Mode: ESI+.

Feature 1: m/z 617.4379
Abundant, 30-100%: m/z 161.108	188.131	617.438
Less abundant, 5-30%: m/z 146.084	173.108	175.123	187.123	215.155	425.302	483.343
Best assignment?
Candidate ion formulas, none certain: C32H61N2O9+ (96% of fragment height). Fragments with one fitting formula: 173.108 C11H13N2+, 161.108 C10H13N2+. Retention 8.4 min.

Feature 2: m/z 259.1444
Abundant, 30-100%: m/z 259.145 [C15H19N2O2+ (precursor)]
Less abundant, 5-30%: m/z 199.124 [C13H15N2+ (loss of C2H4O2)]	200.131 [C13H16N2+•]	227.118 [C14H15N2O+ (loss of CH4O)]	241.123
Low abundance, 0-5%: m/z 95.086 [C7H11+ (loss of C8H8N2O2)]	192.183	210.194	213.128	242.220
Best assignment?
Ion formula probably C15H19N2O2+. Retention 8.8 min.

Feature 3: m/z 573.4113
Abundant, 30-100%: m/z 131.070 [C6H11O3+]	175.123 [C11H15N2+]	573.412 [C30H57N2O8+ (precursor)]
Less abundant, 5-30%: m/z 132.074	161.108 [C10H13N2+]	187.123 [C12H15N2+]	188.131 [C12H16N2+•]	202.147 [C13H18N2+•]	381.276 [C21H37N2O4+ (loss of C9H20O4)]	439.318 [C24H43N2O5+ (loss of C6H14O3)]
Annotation?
Ion formula probably C30H57N2O8+. Retention 8.4 min.

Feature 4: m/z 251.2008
Abundant, 30-100%: m/z 233.190 [C16H25O+ (loss of H2O)]
Less abundant, 5-30%: m/z 119.086 [C9H11+ (loss of C7H16O2)]	133.101	159.117	163.112 [C11H15O+ (loss of C5H12O)]	173.096	173.133 [C13H17+ (loss of C3H10O2)]	177.128 [C12H17O+ (loss of C4H10O)]	191.143 [C13H19O+ (loss of C3H8O)]	251.201 [C16H27O2+ (precursor)]
Which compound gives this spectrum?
Ion C16H27O2+, likely [M+H]+ of C16H26O2; structure open. Retention 8.5 min.

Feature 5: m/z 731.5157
Abundant, 30-100%: m/z 75.044 [C3H7O2+]	97.065 [C6H9O+]	99.081 [C6H11O+]	113.060 [C6H9O2+]	115.076 [C6H11O2+]	117.091 [C6H13O2+]	133.086	173.118 [C9H17O3+]	191.128 [C9H19O4+]
Less abundant, 5-30%: m/z 175.134 [C9H19O3+]
Annotation?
Ion C36H75O14+, likely [M+H]+ of C36H74O14; structure open. Retention 8.7 min.

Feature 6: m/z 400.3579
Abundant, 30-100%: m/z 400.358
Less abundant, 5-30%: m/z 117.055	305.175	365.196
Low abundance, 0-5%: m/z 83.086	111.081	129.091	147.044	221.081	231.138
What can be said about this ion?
Fragments with one fitting formula: 129.091 C7H13O2+, 117.055 C5H9O3+, 111.081 C7H11O+, 83.086 C6H11+. Retention 8.8 min.

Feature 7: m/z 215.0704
Abundant, 30-100%: m/z 137.023 [C7H5O3+ (*C(=O)c1ccc(O)cc1O)]	215.071 [C13H11O3+ (precursor)]
Less abundant, 5-30%: m/z 81.070	95.086	105.034 [C7H5O+ benzoyl]	123.081	151.076
Low abundance, 0-5%: m/z 141.091	155.107	183.102
What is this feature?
Likely 2,4-Dihydroxybenzophenone, O=C(c1ccccc1)c1ccc(O)cc1O (C13H10O3, [M+H]+). Retention 8.6 min.
Possible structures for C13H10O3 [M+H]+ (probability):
2,4-Dihydroxybenzophenone, O=C(c1ccccc1)c1ccc(O)cc1O, p=70%
other, p=30%

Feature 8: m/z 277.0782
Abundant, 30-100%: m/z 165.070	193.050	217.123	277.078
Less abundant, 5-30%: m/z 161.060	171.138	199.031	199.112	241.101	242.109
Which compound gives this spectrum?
Ion formula probably C19H14Cl+. Retention 8.7 min.

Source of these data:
Source given for the study: environmental samples
Mass spectrometer: Q Exactive
Study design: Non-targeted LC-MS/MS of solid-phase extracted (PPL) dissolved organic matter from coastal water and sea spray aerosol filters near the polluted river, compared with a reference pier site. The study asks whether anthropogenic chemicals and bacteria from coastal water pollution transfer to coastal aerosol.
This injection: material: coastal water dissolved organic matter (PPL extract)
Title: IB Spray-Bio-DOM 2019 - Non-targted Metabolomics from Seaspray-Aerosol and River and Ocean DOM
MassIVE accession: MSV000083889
